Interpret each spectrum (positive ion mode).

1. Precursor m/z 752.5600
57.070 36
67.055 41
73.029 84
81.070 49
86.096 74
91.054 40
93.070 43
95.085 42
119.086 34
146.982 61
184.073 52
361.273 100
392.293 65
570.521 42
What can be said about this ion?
Tentative composition C43H79NO7P+. Class: Glycerophospholipids. Eluted at 326 s.
Peak formulas, by exact mass: m/z 57.070 C4H9+; m/z 67.055 C5H7+; m/z 73.029 C3H5O2+; m/z 81.070 C6H9+; m/z 86.096 C5H12N+; m/z 91.054 C7H7+; m/z 93.070 C7H9+; m/z 95.085 C7H11+; m/z 119.086 C9H11+; m/z 184.073 C5H15NO4P+; m/z 361.273 C23H37O3+

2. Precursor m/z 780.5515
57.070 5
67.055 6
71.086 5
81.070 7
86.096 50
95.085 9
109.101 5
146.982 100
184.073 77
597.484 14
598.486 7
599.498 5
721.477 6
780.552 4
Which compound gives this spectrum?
Tentative composition C44H79NO8P+. Class: Glycerophospholipids. Eluted at 331 s.
Peak formulas, by exact mass: m/z 57.070 C4H9+; m/z 67.055 C5H7+; m/z 71.086 C5H11+; m/z 81.070 C6H9+; m/z 86.096 C5H12N+; m/z 95.085 C7H11+; m/z 109.101 C8H13+; m/z 184.073 C5H15NO4P+; m/z 597.484 C32H70O7P+; m/z 721.477 C41H70O8P+ (loss of C3H9N); m/z 780.552 C44H79NO8P+ (precursor)

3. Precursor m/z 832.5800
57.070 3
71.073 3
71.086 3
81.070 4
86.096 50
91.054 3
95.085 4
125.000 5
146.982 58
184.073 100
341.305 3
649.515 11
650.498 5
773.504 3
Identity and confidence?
Tentative composition C46H84NNaO8P+. Class: Glycerophospholipids. Eluted at 333 s.
Peak formulas, by exact mass: m/z 86.096 C5H12N+; m/z 95.085 C7H11+; m/z 146.982 C2H5NaO4P+

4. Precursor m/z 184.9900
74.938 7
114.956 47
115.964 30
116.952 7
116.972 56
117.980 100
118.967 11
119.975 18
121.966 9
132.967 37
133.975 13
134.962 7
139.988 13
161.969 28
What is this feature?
Reads as inorganic or metal-containing ion. Eluted at 339 s.

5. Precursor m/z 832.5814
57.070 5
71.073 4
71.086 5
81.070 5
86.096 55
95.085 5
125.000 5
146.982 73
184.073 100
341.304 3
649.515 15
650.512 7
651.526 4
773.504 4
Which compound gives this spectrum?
Tentative composition C46H84NNaO8P+. Class: Glycerophospholipids. Eluted at 343 s.
Peak formulas, by exact mass: m/z 57.070 C4H9+; m/z 71.086 C5H11+; m/z 81.070 C6H9+; m/z 86.096 C5H12N+; m/z 95.085 C7H11+; m/z 146.982 C2H5NaO4P+

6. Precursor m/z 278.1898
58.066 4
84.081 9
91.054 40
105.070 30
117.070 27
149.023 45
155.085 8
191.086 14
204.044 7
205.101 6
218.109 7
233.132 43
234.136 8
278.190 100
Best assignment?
The ion is C20H24N+. Class: Dibenzocycloheptenes. Eluted at 346 s.
Peak formulas, by exact mass: m/z 58.066 C3H8N+; m/z 84.081 C5H10N+; m/z 91.054 C7H7+; m/z 105.070 C8H9+; m/z 117.070 C9H9+; m/z 155.085 C12H11+; m/z 191.086 C15H11+ (loss of C5H13N); m/z 205.101 C16H13+ (loss of C4H11N); m/z 218.109 C17H14+•; m/z 233.132 C18H17+ (loss of C2H7N); m/z 278.190 C20H24N+ (precursor)

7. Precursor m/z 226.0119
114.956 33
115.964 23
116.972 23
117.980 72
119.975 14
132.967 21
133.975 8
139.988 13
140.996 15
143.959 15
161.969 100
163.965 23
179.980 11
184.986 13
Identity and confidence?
Reads as inorganic or metal-containing ion. Eluted at 348 s.

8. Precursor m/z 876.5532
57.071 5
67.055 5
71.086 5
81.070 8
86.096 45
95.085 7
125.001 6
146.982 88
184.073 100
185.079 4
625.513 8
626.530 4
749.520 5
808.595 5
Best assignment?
Not annotated. Eluted at 350 s.

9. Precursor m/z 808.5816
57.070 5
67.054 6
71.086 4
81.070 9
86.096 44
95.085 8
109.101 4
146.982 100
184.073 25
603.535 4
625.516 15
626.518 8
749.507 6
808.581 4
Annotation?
Tentative composition C44H84NNaO8P+. Class: Glycerophospholipids. Eluted at 351 s.
Peak formulas, by exact mass: m/z 57.070 C4H9+; m/z 67.054 C5H7+; m/z 71.086 C5H11+; m/z 81.070 C6H9+; m/z 86.096 C5H12N+; m/z 95.085 C7H11+; m/z 109.101 C8H13+; m/z 146.982 C2H5NaO4P+; m/z 749.507 C41H75NaO8P+ (loss of C3H9N); m/z 808.581 C44H84NNaO8P+ (precursor)

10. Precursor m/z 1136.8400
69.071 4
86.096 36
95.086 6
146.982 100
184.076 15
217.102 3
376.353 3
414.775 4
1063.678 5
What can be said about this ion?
No annotation. Eluted at 353 s.

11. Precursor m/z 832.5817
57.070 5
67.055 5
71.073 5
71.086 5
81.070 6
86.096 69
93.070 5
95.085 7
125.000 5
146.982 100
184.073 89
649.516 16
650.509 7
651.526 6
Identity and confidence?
C46H84NNaO8P+; most likely C46H84NO8P as [M+Na]+. No structure assigned. Class: Glycerophospholipids. Eluted at 353 s.
Peak formulas, by exact mass: m/z 57.070 C4H9+; m/z 67.055 C5H7+; m/z 71.086 C5H11+; m/z 81.070 C6H9+; m/z 86.096 C5H12N+; m/z 93.070 C7H9+; m/z 95.085 C7H11+; m/z 146.982 C2H5NaO4P+

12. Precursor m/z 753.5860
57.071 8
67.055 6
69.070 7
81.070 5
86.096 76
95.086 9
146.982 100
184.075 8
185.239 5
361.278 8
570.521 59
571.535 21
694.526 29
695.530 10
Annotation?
Probably SM 36:1;O2, C41H83N2O6P, as [M+Na]+. This scan alone may not settle the call. Eluted at 357 s.
Peak formulas, by exact mass: m/z 57.071 C4H9+; m/z 67.055 C5H7+; m/z 69.070 C5H9+; m/z 81.070 C6H9+; m/z 86.096 C5H12N+; m/z 95.086 C7H11+; m/z 146.982 C2H5NaO4P+; m/z 184.075 C12H10NO+; m/z 570.521 C36H69NNaO2+

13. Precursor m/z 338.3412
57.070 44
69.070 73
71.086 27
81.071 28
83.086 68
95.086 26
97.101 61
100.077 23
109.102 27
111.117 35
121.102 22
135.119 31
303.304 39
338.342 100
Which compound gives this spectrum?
A weak lead: FA 22:1 amide, C22H43NO, [M+H]+. Eluted at 358 s.
Peak formulas, by exact mass: m/z 57.070 C4H9+; m/z 69.070 C5H9+; m/z 71.086 C5H11+; m/z 81.071 C6H9+; m/z 83.086 C6H11+; m/z 95.086 C7H11+; m/z 97.101 C7H13+; m/z 100.077 C5H10NO+; m/z 111.117 C8H15+; m/z 303.304 C22H39+ (loss of H2O + NH3); m/z 338.342 C22H44NO+ (precursor)

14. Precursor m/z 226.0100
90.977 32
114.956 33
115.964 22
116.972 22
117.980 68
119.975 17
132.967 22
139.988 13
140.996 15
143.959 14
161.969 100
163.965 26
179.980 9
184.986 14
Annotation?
Reads as inorganic or metal-containing ion. Eluted at 358 s.

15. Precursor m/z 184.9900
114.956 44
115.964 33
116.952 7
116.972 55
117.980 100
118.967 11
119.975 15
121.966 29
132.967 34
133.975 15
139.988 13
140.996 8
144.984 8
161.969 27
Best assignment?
Reads as inorganic or metal-containing ion. Eluted at 361 s.

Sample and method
Instrument: Q Exactive
Preparation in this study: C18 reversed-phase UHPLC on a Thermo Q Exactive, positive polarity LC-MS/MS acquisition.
Method: C18 RP-UHPLC, positive mode, Q Exactive
Run type: standard
Study: ONR HumanStudy
